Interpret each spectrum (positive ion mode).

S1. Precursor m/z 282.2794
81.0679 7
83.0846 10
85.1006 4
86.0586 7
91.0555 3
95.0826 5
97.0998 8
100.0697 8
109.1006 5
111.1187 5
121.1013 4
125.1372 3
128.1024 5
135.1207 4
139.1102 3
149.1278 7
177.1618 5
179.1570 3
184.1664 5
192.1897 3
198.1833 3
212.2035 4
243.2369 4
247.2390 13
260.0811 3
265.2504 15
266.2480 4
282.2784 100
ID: Likely the lipid FA 18:1 amide (C18H35NO, [M+H]+). RT = 7.2 min

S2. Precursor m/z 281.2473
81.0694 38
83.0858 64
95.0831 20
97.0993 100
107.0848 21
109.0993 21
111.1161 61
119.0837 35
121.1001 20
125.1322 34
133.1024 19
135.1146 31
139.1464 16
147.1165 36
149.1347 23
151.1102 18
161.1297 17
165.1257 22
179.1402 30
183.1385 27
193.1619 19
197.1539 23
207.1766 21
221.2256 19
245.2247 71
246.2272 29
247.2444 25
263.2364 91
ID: Likely formula C18H32O2 ([M+H]+, ion C18H33O2+). RT = 7.3 min

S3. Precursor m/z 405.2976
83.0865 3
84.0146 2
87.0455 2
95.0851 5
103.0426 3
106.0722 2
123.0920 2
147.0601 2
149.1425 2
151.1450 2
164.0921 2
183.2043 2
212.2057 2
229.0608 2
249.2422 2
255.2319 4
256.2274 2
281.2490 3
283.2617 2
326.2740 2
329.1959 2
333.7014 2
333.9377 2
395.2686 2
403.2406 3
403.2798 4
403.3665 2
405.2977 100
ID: The ion is C23H42NaO4+. Another ion of the same compound would help confirm this. RT = 7.3 min

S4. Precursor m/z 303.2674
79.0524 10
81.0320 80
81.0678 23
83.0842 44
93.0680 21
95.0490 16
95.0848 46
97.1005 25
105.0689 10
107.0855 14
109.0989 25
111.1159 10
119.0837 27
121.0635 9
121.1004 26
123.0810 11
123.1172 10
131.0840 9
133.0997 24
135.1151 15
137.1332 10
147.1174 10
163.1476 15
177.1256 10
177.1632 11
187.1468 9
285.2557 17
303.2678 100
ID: The ion is C21H35O+. A better scan would help confirm this. RT = 7.3 min

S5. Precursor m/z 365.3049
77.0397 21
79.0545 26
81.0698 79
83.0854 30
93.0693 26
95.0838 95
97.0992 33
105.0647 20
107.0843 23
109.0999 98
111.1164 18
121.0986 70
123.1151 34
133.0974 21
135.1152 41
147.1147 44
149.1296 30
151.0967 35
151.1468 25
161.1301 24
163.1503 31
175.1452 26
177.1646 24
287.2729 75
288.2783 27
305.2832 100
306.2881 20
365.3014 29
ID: The ion is C23H41O3+. A better scan would help confirm this. RT = 7.3 min

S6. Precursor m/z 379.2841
79.0523 6
81.0325 18 C5H5O+
87.0429 19 C4H7O2+
95.0479 14
95.0842 15
109.1006 6 C8H13+
113.0593 37 C6H9O2+
121.0990 10
123.1149 9
131.0844 6 C10H11+
133.1011 9 C10H13+
135.1155 10
145.0987 8
147.1149 8
159.1158 7 C12H15+
165.1265 9 C11H17O+
171.1140 6
189.1300 7
205.1581 7 C14H21O+
219.2104 12 C16H27+
223.1688 6 C14H23O2+
245.2316 9
283.2404 12 C21H31+ (loss of C2H8O4)
301.2526 100 C21H33O+ (loss of C2H6O3)
302.2518 12
319.2596 37
320.2686 9
361.2716 7 C23H37O3+ (loss of H2O)
ID: Tentatively Persenone A, CCCCCC=CCC=CCCCCCC=CC(=O)CC(O)COC(C)=O or a related isomer (C23H38O4, [M+H]+). Estimated probability 0.51. RT = 7.2 min.
Chance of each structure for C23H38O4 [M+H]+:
- Persenone A, CCCCCC=CCC=CCCCCCC=CC(=O)CC(O)COC(C)=O: 51%
- not listed: 49%

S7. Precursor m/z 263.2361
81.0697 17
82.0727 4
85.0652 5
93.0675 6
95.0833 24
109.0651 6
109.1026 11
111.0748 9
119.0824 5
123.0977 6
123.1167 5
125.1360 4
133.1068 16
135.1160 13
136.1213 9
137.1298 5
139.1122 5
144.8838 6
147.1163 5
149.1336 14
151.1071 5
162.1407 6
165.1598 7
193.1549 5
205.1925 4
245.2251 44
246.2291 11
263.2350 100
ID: The ion is C18H31O+. RT = 7.3 min

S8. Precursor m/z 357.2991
79.0525 12
81.0695 14 C6H9+
82.0732 6
83.0481 6 C5H7O+
83.0856 20 C6H11+
93.0685 10
95.0835 25
97.0624 6
97.1013 19 C7H13+
107.0844 12 C8H11+
109.1000 12 C8H13+
121.0992 29
123.1199 9
135.1181 24
149.1315 12 C11H17+
165.1626 13 C12H21+
167.1416 5 C11H19O+
178.1666 5
247.2443 41
248.2451 11
261.2587 6 C19H33+ (loss of C2H8O4)
265.2517 100 C18H33O+ (loss of C3H8O3)
266.2563 29
283.2578 9
339.2886 89 C21H39O3+ (loss of H2O)
340.2890 15
355.3045 6
357.3016 22 C21H41O4+ precursor
ID: Likely formula C21H40O4 ([M+H]+, ion C21H41O4+). A better scan would help confirm this. Estimated probability 0.88. RT = 7.3 min

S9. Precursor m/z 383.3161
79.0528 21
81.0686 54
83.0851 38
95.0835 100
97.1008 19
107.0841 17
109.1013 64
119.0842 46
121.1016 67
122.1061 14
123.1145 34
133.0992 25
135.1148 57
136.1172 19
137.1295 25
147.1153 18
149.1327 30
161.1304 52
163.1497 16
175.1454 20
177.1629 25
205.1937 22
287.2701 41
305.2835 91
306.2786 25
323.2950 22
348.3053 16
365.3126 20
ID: The ion is C23H43O4+. A better scan would help confirm this. RT = 7.2 min

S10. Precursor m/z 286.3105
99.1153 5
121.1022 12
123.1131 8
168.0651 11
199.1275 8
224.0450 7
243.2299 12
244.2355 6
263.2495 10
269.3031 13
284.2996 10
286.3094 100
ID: Best ion formula, uncertain: C18H40NO+. A better scan would help confirm this. RT = 7.2 min

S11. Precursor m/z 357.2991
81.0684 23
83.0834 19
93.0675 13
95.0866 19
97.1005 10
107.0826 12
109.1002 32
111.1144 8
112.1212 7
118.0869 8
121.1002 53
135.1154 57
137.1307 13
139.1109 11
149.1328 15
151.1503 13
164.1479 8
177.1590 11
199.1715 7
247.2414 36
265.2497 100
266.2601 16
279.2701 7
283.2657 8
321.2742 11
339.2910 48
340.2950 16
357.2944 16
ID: The ion is C21H41O4+. A better scan would help confirm this. RT = 7.3 min

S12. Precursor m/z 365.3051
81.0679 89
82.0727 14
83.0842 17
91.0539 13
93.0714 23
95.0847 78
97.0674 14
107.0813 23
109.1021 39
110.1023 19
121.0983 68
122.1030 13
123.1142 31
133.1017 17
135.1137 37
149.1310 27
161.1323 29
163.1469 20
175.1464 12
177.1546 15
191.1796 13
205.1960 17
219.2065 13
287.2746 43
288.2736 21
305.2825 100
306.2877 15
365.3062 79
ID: The ion is C23H41O3+. A better scan would help confirm this. RT = 7.2 min

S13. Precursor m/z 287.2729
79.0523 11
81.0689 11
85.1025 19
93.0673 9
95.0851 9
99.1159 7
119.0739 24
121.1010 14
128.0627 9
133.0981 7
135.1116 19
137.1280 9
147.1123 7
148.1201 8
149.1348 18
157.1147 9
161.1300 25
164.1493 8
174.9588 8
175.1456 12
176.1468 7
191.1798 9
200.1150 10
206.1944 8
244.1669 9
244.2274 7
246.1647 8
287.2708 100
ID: Best ion formula, uncertain: C21H35+. A better scan would help confirm this. RT = 7.2 min

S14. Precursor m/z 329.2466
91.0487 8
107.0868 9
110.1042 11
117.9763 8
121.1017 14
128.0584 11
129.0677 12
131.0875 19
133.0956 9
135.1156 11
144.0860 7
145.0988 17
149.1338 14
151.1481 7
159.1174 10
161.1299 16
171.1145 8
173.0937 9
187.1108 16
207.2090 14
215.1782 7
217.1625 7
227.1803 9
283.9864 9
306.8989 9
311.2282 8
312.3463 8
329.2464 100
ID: Best ion formula, uncertain: C22H33O2+. RT = 7.1 min

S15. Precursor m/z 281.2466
81.0694 28 C6H9+
83.0845 37 C6H11+
95.0833 26
97.1002 55 C7H13+
109.0995 14
111.1150 31
119.0834 11
123.1157 15 C9H15+
125.1306 17
133.1009 22 C10H13+
137.0956 13 C9H13O+
137.1303 12
147.1148 13
149.1306 15
151.1105 15 C10H15O+
161.1323 18
163.1469 12 C12H19+
165.1266 18 C11H17O+
165.1623 13
175.1463 17
179.1398 11
181.1591 11 C12H21O+
211.1671 19
245.2250 46 C18H29+ (loss of 2 H2O)
246.2332 13 C18H30+•
263.2359 100 C18H31O+ (loss of H2O)
264.2353 18
281.2455 28 C18H33O2+ precursor
ID: Likely formula C18H32O2 ([M+H]+, ion C18H33O2+). Likely class: Fatty Acyls. Estimated probability 0.83. RT = 7.3 min

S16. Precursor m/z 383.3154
79.0536 26 C6H7+
81.0688 69 C6H9+
93.0704 49 C7H9+
95.0859 96 C7H11+
97.0648 13 C6H9O+
107.0826 26
109.1016 60 C8H13+
119.0853 22 C9H11+
121.1010 92 C9H13+
123.1153 28
133.1016 33 C10H13+
135.1155 100
137.1332 18
147.1176 34
149.1313 33 C11H17+
151.1445 20
161.1313 32 C12H17+
163.1440 16
175.1493 27
191.1790 25 C14H23+
205.1954 25 C15H25+
247.2394 14
287.2721 96 C21H35+ (loss of C2H8O4)
288.2781 20
305.2802 99
306.2975 17
323.2892 21
365.3063 26 C23H41O3+ (loss of H2O)
ID: Likely formula C23H42O4 ([M+H]+, ion C23H43O4+). Likely class: Fatty Acyls. Estimated probability 0.92. RT = 7.2 min.
Chance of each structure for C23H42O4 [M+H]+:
- 2,4-dihydroxyhenicosa-12,15-dienyl acetate, CCCCCC=CCC=CCCCCCCCC(O)CC(O)COC(C)=O: 37%
- not listed: 63%

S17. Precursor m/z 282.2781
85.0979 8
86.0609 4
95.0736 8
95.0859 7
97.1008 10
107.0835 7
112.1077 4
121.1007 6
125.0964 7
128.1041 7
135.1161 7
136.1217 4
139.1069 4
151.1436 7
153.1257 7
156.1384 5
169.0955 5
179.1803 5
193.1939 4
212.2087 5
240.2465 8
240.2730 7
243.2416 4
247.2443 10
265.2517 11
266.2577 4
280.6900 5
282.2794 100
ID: Likely the lipid FA 18:1 amide (C18H35NO, [M+H]+). RT = 7.2 min

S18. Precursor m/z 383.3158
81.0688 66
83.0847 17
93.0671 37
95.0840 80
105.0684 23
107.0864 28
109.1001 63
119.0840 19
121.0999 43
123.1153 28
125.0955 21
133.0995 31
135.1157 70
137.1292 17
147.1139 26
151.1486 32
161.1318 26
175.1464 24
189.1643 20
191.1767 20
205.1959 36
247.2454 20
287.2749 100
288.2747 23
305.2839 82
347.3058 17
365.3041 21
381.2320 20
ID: Likely formula C23H42O4 ([M+H]+, ion C23H43O4+). RT = 7.3 min

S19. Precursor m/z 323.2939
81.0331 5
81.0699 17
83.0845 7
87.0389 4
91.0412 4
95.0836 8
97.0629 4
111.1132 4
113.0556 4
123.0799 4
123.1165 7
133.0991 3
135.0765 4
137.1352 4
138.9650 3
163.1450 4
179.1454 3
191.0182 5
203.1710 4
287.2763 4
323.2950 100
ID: Likely formula C21H38O2 ([M+H]+, ion C21H39O2+). RT = 7.2 min

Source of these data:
Sample origin: Homo sapiens
MS platform: maXis
Study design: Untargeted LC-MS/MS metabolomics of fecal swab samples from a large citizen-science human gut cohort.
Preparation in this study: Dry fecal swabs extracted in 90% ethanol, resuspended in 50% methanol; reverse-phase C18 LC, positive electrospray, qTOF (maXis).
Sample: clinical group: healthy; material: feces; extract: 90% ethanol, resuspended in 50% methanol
Title: AmericanGut3K dataset
MassIVE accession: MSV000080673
